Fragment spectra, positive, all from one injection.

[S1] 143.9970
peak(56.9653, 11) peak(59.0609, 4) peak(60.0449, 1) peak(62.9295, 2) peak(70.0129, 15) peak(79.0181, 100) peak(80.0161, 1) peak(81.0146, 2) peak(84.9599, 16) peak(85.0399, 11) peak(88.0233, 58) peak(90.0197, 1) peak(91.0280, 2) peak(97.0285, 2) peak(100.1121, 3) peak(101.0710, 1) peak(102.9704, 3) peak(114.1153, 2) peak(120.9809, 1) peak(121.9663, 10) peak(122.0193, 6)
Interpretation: No confident match or formula. Observed at 3.6 min.

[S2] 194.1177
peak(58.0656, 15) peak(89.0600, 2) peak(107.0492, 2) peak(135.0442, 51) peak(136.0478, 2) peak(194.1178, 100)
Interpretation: Ion C11H16NO2+, likely [M]+ of C11H16NO2; structure open. Observed at 3.5 min.
Chance of each structure for C11H16NO2 [M]+: (4-carboxyphenyl)methyl-trimethylazanium, C[N+](C)(C)Cc1ccc(C(=O)O)cc1, p=0.57; (3-carboxyphenyl)methyl-trimethylazanium, C[N+](C)(C)Cc1cccc(C(=O)O)c1, p=0.06; something else, p=0.37
Peaks: 58.0656 = C3H8N+; 107.0492 = C7H7O+; 135.0442 = C8H7O2+; 194.1178 = C11H16NO2+ precursor

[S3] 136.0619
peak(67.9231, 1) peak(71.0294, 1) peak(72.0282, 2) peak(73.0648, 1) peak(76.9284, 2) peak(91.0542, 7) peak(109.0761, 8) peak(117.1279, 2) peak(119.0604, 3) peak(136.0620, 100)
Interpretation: Best ion formula, uncertain: C5H6N5+. Observed at 3.6 min.

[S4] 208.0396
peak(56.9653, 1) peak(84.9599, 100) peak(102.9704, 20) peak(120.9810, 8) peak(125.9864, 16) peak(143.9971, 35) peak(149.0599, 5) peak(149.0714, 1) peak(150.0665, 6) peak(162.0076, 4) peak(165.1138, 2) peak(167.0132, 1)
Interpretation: Likely calcium adduct ion: CaC7H10N3O2+. Observed at 3.5 min.

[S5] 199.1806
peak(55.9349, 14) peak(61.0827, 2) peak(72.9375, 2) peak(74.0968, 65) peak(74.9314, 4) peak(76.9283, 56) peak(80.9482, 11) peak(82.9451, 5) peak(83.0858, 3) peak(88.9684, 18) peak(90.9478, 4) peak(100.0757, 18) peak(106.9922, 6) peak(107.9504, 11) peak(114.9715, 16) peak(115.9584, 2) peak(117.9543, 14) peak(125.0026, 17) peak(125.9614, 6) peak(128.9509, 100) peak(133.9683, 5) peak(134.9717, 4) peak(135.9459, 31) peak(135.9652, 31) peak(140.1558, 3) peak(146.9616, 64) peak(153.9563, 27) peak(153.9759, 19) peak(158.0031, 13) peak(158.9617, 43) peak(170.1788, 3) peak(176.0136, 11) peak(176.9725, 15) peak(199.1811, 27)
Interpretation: Best ion formula, uncertain: C11H23N2O+. Much of the strong signal is not assigned to this ion. Observed at 3.5 min.

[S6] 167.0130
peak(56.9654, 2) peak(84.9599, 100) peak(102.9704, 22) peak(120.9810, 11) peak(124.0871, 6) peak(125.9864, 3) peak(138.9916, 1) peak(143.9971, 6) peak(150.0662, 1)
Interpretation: Reads as inorganic or metal-containing ion. Observed at 3.6 min.

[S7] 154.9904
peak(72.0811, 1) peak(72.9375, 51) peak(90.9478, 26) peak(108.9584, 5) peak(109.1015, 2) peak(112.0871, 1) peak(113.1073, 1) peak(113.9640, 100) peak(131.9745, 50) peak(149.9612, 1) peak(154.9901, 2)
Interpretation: Reads as inorganic or metal-containing ion. Observed at 3.7 min.

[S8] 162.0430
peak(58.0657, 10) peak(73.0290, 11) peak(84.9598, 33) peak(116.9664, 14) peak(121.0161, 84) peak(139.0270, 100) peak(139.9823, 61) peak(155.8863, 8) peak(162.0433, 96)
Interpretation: No annotation. Observed at 3.7 min.

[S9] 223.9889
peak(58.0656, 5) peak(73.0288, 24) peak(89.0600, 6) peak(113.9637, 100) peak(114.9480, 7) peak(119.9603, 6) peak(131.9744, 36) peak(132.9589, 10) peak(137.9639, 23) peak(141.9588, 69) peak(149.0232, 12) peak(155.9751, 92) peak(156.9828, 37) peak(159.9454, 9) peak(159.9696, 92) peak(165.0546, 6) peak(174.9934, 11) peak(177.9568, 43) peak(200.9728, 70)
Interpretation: Reads as inorganic or metal-containing ion. Observed at 3.7 min.

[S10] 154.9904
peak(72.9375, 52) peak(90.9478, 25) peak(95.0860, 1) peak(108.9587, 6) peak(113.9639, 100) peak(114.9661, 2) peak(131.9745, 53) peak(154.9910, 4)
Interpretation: Reads as inorganic or metal-containing ion. Observed at 3.5 min.

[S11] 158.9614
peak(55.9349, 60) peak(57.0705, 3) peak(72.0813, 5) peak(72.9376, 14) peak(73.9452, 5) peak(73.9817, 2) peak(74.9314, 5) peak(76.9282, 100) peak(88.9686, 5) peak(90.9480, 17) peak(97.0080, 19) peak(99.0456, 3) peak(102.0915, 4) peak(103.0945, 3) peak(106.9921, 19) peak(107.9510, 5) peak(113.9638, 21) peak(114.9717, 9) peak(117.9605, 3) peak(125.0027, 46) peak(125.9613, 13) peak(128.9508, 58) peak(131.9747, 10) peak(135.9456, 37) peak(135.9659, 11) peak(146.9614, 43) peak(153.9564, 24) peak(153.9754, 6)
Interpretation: Reads as inorganic or metal-containing ion. Observed at 3.5 min.

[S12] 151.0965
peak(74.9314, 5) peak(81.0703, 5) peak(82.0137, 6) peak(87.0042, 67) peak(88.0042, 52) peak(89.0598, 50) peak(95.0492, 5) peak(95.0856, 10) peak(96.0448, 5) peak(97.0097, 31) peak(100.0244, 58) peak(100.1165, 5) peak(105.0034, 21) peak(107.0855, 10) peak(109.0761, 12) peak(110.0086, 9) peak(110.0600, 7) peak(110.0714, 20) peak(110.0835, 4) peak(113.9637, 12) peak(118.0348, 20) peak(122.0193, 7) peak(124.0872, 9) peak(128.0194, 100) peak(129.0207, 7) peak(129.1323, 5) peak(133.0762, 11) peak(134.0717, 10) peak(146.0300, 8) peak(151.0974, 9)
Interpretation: Ion formula C6H15O4+; adduct and structure open. Much of the strong signal is not assigned to this ion. Observed at 3.5 min.

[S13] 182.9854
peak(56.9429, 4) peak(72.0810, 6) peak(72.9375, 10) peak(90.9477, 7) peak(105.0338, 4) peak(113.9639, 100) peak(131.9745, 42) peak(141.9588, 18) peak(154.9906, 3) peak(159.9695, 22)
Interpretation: Reads as inorganic or metal-containing ion. Observed at 3.8 min.

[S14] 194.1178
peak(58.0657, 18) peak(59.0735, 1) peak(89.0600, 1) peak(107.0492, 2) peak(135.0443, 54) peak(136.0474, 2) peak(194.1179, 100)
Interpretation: Ion C11H16NO2+, likely [M]+ of C11H16NO2; structure open. Observed at 3.7 min.
Chance of each structure for C11H16NO2 [M]+: (4-carboxyphenyl)methyl-trimethylazanium, C[N+](C)(C)Cc1ccc(C(=O)O)cc1, p=0.57; (3-carboxyphenyl)methyl-trimethylazanium, C[N+](C)(C)Cc1cccc(C(=O)O)c1, p=0.06; something else, p=0.37
Peaks: 58.0657 = C3H8N+; 135.0443 = C8H7O2+; 194.1179 = C11H16NO2+ precursor

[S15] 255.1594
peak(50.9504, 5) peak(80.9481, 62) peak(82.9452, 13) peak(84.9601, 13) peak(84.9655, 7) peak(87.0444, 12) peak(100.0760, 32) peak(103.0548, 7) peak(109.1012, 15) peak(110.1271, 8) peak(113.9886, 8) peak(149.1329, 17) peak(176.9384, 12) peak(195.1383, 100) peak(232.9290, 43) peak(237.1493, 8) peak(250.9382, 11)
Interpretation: Best ion formula, uncertain: C14H23O4+. This scan alone may not settle the call. Observed at 3.6 min.

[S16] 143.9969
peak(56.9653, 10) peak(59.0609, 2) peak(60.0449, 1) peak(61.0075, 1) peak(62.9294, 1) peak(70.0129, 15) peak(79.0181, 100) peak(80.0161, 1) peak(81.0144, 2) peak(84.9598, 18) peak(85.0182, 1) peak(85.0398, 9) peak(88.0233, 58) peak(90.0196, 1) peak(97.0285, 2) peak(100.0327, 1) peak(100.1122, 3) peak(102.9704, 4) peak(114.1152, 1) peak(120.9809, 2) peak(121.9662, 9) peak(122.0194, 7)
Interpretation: No annotation. Observed at 3.4 min.

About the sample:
MS platform: Q Exactive
Method: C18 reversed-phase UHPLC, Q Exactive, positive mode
Run type: blank
Dataset: EMP 500 Metabolomics
Keywords: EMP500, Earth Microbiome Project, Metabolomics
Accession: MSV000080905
